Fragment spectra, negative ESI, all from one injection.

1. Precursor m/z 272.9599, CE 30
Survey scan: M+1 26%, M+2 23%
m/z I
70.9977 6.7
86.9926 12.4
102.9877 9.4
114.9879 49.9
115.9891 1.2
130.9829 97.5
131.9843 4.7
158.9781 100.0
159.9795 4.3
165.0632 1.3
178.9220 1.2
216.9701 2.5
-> Likely inorganic or metal-containing ion. Estimated probability 0.80. It comes off at 39 s.

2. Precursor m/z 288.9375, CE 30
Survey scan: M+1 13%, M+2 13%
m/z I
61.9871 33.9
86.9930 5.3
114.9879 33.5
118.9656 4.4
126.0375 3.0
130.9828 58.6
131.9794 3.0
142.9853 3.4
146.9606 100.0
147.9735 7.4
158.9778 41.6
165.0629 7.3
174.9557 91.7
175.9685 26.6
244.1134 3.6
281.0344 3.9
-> Likely inorganic or metal-containing ion. Estimated probability 0.80. It comes off at 39 s.

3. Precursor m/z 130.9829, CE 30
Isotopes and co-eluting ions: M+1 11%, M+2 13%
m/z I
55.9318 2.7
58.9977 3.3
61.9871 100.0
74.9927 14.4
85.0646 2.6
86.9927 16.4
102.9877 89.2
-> Likely inorganic or metal-containing ion. Estimated probability 0.80. It comes off at 39 s.

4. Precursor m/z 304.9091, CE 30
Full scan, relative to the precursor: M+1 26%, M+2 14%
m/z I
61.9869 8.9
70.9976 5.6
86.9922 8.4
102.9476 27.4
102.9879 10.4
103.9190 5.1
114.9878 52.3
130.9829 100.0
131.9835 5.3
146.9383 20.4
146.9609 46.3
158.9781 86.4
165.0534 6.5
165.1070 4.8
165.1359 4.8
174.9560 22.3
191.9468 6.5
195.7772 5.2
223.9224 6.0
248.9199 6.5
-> Likely inorganic or metal-containing ion. Estimated probability 0.80. It comes off at 39 s.

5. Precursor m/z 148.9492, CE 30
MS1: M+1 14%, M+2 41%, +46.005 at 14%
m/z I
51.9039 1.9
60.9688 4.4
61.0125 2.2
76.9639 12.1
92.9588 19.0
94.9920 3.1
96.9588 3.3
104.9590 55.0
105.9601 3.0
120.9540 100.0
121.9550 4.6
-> Likely inorganic or metal-containing ion. Estimated probability 0.80. It comes off at 39 s.

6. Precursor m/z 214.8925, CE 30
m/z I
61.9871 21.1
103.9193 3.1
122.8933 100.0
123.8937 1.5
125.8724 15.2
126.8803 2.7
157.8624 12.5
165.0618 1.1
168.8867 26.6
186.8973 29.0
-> Likely inorganic or metal-containing ion. Estimated probability 0.80. The spectrum may be mixed. It comes off at 39 s.

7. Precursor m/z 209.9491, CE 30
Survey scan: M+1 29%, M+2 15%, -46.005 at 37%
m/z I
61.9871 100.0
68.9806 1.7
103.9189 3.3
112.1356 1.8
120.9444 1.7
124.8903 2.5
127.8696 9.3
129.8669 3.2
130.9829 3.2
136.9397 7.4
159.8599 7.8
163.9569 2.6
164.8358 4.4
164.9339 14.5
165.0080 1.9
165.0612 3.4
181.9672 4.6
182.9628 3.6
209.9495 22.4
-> Likely inorganic or metal-containing ion. Estimated probability 0.80. It comes off at 40 s.

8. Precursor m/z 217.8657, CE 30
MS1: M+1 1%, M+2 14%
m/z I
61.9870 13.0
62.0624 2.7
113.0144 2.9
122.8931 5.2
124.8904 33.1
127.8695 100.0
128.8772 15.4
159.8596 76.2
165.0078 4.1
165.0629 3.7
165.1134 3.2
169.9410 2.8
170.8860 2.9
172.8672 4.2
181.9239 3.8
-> Likely inorganic or metal-containing ion. Estimated probability 0.80. It comes off at 40 s.

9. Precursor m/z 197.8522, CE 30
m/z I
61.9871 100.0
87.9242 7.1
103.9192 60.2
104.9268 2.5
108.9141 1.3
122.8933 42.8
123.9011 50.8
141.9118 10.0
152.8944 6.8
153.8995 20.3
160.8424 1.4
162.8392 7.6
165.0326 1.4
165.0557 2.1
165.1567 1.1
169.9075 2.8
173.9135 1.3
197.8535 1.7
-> Likely inorganic or metal-containing ion. Estimated probability 0.80. The spectrum may be mixed. It comes off at 40 s.

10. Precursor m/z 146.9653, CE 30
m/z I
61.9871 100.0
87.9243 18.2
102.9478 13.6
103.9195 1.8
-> Likely inorganic or metal-containing ion. This scan alone may not settle the call. Estimated probability 0.77. The spectrum may be mixed. It comes off at 41 s.

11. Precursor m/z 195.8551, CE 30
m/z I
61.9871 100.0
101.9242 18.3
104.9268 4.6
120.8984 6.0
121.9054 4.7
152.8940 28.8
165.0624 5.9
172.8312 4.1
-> Likely inorganic or metal-containing ion. Estimated probability 0.80. The spectrum may be mixed. It comes off at 41 s.

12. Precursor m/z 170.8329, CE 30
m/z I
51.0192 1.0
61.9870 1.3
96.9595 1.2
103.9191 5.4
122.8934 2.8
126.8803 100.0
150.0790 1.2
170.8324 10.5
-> Likely inorganic or metal-containing ion. This scan alone may not settle the call. Estimated probability 0.78. The spectrum may be mixed. It comes off at 42 s.

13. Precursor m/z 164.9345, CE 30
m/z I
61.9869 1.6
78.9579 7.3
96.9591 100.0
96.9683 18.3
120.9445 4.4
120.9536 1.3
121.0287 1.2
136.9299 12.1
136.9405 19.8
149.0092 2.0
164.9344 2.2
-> Likely inorganic or metal-containing ion. Estimated probability 0.80. The spectrum may be mixed. It comes off at 42 s.

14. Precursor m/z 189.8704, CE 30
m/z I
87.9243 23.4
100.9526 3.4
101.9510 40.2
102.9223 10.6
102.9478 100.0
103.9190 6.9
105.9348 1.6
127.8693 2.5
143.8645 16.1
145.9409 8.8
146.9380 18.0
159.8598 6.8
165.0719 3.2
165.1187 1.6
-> Likely inorganic or metal-containing ion. Estimated probability 0.80. The spectrum may be mixed. It comes off at 42 s.

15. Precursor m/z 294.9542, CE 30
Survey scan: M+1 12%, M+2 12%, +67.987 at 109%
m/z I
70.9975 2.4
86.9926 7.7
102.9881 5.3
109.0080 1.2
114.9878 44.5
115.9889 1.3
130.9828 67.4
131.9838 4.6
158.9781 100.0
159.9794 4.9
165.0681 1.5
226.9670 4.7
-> Likely inorganic or metal-containing ion. Estimated probability 0.80. It comes off at 43 s.

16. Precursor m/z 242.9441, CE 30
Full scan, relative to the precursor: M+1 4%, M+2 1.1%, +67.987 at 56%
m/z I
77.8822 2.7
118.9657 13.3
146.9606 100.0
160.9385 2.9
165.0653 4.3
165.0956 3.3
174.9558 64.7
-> Likely inorganic or metal-containing ion. This scan alone may not settle the call. Estimated probability 0.78. It comes off at 43 s.

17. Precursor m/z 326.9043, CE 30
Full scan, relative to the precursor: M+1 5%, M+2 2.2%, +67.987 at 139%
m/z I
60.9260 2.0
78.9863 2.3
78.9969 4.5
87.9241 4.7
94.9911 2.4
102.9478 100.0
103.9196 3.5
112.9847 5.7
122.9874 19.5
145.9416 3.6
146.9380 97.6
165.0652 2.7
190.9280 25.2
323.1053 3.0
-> Likely inorganic or metal-containing ion. Estimated probability 0.80. It comes off at 43 s.

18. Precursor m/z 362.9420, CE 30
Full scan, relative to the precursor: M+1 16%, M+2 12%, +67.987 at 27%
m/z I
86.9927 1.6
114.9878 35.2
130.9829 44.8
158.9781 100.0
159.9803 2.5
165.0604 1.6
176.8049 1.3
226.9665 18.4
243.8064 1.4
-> Likely inorganic or metal-containing ion. Estimated probability 0.80. It comes off at 44 s.

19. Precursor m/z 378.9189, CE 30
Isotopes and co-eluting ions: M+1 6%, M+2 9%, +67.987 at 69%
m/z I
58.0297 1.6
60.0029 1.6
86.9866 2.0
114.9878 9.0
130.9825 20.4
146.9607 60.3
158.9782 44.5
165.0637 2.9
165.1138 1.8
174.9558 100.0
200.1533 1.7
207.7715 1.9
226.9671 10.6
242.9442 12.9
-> Likely inorganic or metal-containing ion. This scan alone may not settle the call. Estimated probability 0.78. It comes off at 44 s.

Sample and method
Organism or sample type: Homo sapiens
MS platform: Thermo Q Exactive Orbitrap
Run details: time: 24 h; method: negative mode, reversed phase; material: cultured cells; treatment: normoxia (control); strain: 5637 bladder cancer cell line; sample source: 5637 cells
Data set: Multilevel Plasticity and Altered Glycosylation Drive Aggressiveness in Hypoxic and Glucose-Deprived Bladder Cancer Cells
